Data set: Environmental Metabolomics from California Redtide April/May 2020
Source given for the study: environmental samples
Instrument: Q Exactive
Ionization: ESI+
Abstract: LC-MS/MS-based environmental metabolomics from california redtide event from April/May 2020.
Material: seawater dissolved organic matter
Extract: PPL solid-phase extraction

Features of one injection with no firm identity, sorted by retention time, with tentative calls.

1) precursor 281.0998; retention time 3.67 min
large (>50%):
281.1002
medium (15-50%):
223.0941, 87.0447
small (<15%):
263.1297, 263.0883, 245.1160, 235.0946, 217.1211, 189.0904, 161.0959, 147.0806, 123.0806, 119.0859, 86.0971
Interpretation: Neutral losses: CH2O2 to 235.0946. By mass alone: 119.0859 C9H11+, 87.0447 C4H7O2+. No formula scored well. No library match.

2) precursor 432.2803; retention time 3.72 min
large (>50%):
133.0859, 89.0602 [C4H9O2+]
medium (15-50%):
415.2534 [C18H39O10+], 177.1120 [C8H17O4+]
small (<15%):
221.1381, 87.0446 [C4H7O2+]
Interpretation: Tentatively Nonaethylene glycol, OCCOCCOCCOCCOCCOCCOCCOCCOCCO (C18H38O10, [M+NH4]+).
Chance of each structure for C18H38O10 [M+NH4]+: Nonaethylene glycol, OCCOCCOCCOCCOCCOCCOCCOCCOCCO 56%; other 44%

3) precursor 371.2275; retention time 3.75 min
large (>50%):
133.0860, 89.0603 [C4H9O2+]
small (<15%):
336.1129, 335.1493, 335.1129, 317.1024, 307.1185, 290.1085, 289.1075, 261.1129, 177.1128 [C8H17O4+], 95.0498 [C6H7O+], 87.0446 [C4H7O2+], 86.0970
Interpretation: Likely Octaethylene glycol, OCCOCCOCCOCCOCCOCCOCCOCCO or a close isomer (C16H34O9, [M+H]+).
Chance of each structure for C16H34O9 [M+H]+: Octaethylene glycol, OCCOCCOCCOCCOCCOCCOCCOCCO 36%; other 64%

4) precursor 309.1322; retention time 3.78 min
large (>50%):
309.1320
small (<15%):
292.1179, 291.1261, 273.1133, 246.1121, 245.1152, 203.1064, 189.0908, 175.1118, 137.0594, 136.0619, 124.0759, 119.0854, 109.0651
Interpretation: By mass alone: 136.0619 C5H6N5+, 124.0759 C7H10NO+, 119.0854 C9H11+, 109.0651 C7H9O+. Possible markers: 136.0619 (protonated adenine). No formula scored well. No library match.

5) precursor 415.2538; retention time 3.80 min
large (>50%):
133.0860, 89.0603 [C4H9O2+]
small (<15%):
177.1122 [C8H17O4+], 87.0447 [C4H7O2+], 86.0970
Interpretation: Ion formula probably C19H35N4O6+. May be an in-source fragment.

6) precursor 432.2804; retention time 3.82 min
large (>50%):
133.0860, 89.0602 [C4H9O2+]
medium (15-50%):
415.2535 [C18H39O10+], 177.1121 [C8H17O4+]
small (<15%):
221.1381, 87.0446 [C4H7O2+]
Interpretation: Tentatively Nonaethylene glycol, OCCOCCOCCOCCOCCOCCOCCOCCOCCO (C18H38O10, [M+NH4]+).
Chance of each structure for C18H38O10 [M+NH4]+: Nonaethylene glycol, OCCOCCOCCOCCOCCOCCOCCOCCOCCO 56%; other 44%

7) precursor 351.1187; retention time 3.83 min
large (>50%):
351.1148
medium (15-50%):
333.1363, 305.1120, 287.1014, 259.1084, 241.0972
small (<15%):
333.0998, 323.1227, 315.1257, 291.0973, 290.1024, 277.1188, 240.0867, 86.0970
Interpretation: Neutral losses: C2H4O2 to 291.0973, C2H2O3 to 277.1188. By mass alone: 86.0970 C5H12N+. Possible markers: 86.0970 (leucine or isoleucine immonium). No formula scored well. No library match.

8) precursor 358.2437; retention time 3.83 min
large (>50%):
133.0860, 103.0758 [C5H11O2+], 89.0603 [C4H9O2+]
medium (15-50%):
341.2171 [C15H33O8+], 323.1119, 147.1016 [C7H15O3+]
small (<15%):
341.1235, 323.1492, 305.1377, 305.1014, 295.1176, 277.1069, 177.1123 [C8H17O4+], 87.0447 [C4H7O2+]
Interpretation: Tentatively COCCOCCOCCOCCOCCOCCOCCO or a related isomer (C15H32O8, [M+NH4]+).
Chance of each structure for C15H32O8 [M+NH4]+: COCCOCCOCCOCCOCCOCCOCCO 40%; other 60%

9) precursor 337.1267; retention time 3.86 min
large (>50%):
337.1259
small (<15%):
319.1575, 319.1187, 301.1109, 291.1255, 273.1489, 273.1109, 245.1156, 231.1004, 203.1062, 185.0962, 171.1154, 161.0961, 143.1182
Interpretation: Neutral losses: CH2O2 + H2O to 273.1109, C6H8O6 to 161.0961. By mass alone: 161.0961 C11H13O+, 143.1182 C7H15N2O+. No formula scored well. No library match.

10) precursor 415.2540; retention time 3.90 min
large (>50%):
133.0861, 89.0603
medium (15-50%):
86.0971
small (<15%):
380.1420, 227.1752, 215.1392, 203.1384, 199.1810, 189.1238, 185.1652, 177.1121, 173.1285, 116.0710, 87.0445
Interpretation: By mass alone: 173.1285 C8H17N2O2+, 116.0710 C5H10NO2+, 89.0603 C4H9O2+, 87.0445 C4H7O2+. Possible markers: 89.0603 (polyethylene glycol unit). No formula scored well. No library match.

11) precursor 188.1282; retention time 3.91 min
large (>50%):
170.1176 [C9H16NO2+]
medium (15-50%):
153.0910 [C9H13O2+], 152.1070 [C9H14NO+], 142.1227 [C8H16NO+], 135.0805, 125.0963 [C8H13O+], 107.0859 [C8H11+], 97.1016 [C7H13+], 83.0861 [C6H11+]
small (<15%):
171.1015 [C9H15O3+], 124.1123 [C8H14N+], 111.0808 [C7H11O+], 93.0704 [C7H9+], 79.0549 [C6H7+]
Interpretation: Tentatively 9-amino-9-oxononanoic acid, NC(=O)CCCCCCCC(=O)O (C9H17NO3, [M+H]+).
Chance of each structure for C9H17NO3 [M+H]+: 9-amino-9-oxononanoic acid, NC(=O)CCCCCCCC(=O)O 53%; 8-amino-7-oxononanoic acid, CC(N)C(=O)CCCCCC(=O)O 7%; 8-amino-2-methyl-8-oxooctanoic acid, CC(CCCCCC(N)=O)C(=O)O 5%; other 35%

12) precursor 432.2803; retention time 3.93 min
large (>50%):
133.0860, 89.0603 [C4H9O2+]
medium (15-50%):
415.2536 [C18H39O10+], 177.1122 [C8H17O4+]
small (<15%):
221.1383, 87.0446 [C4H7O2+]
Interpretation: Tentatively Nonaethylene glycol, OCCOCCOCCOCCOCCOCCOCCOCCOCCO (C18H38O10, [M+NH4]+). Class: Organooxygen compounds.
Chance of each structure for C18H38O10 [M+NH4]+: Nonaethylene glycol, OCCOCCOCCOCCOCCOCCOCCOCCOCCO 56%; other 44%

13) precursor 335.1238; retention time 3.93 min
large (>50%):
142.0864 [C7H12NO2+], 125.0599 [C7H9O2+]
medium (15-50%):
97.0653 [C6H9O+]
small (<15%):
317.1425, 317.1083, 299.1011, 194.0450 [C9H8NO4+], 176.0343 [C9H6NO3+], 81.0706 [C6H9+], 79.0549 [C6H7+]
Interpretation: Ion formula probably C16H19N2O6+.

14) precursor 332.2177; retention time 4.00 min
large (>50%):
173.1285 [C8H17N2O2+]
medium (15-50%):
201.1233 [C9H17N2O3+], 86.0970 [C5H12N+]
small (<15%):
332.2222 [C15H30N3O5+ (precursor)], 297.1330, 297.0967, 279.1225, 261.1123, 251.1279, 132.1022, 128.1071 [C7H14NO+], 87.0558 [C3H7N2O+]
Interpretation: Tentatively Ser-Ile-Leu, CCC(C)C(NC(=O)C(N)CO)C(=O)NC(CC(C)C)C(=O)O or a related isomer (C15H29N3O5, [M+H]+).
Chance of each structure for C15H29N3O5 [M+H]+: Ser-Ile-Ile, CCC(C)C(NC(=O)C(NC(=O)C(N)CO)C(C)CC)C(=O)O 16%; Ser-Ile-Leu, CCC(C)C(NC(=O)C(N)CO)C(=O)NC(CC(C)C)C(=O)O 10%; Ser-Leu-Leu, CC(C)CC(NC(=O)C(CC(C)C)NC(=O)C(N)CO)C(=O)O 4%; Ser-Leu-Ile, CCC(C)C(NC(=O)C(CC(C)C)NC(=O)C(N)CO)C(=O)O 4%; other 66%

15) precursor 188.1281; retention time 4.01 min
large (>50%):
170.1176 [C9H16NO2+], 125.0963 [C8H13O+]
medium (15-50%):
171.1016 [C9H15O3+], 153.0911 [C9H13O2+], 152.1070 [C9H14NO+], 142.1228 [C8H16NO+], 135.0806, 111.0808 [C7H11O+], 107.0859 [C8H11+], 97.1017 [C7H13+], 83.0862 [C6H11+]
small (<15%):
124.1123 [C8H14N+], 93.0704 [C7H9+], 79.0549 [C6H7+]
Interpretation: Tentatively 9-amino-9-oxononanoic acid, NC(=O)CCCCCCCC(=O)O (C9H17NO3, [M+H]+).
Chance of each structure for C9H17NO3 [M+H]+: 9-amino-9-oxononanoic acid, NC(=O)CCCCCCCC(=O)O 53%; 8-amino-7-oxononanoic acid, CC(N)C(=O)CCCCCC(=O)O 7%; 8-amino-2-methyl-8-oxooctanoic acid, CC(CCCCCC(N)=O)C(=O)O 5%; other 35%
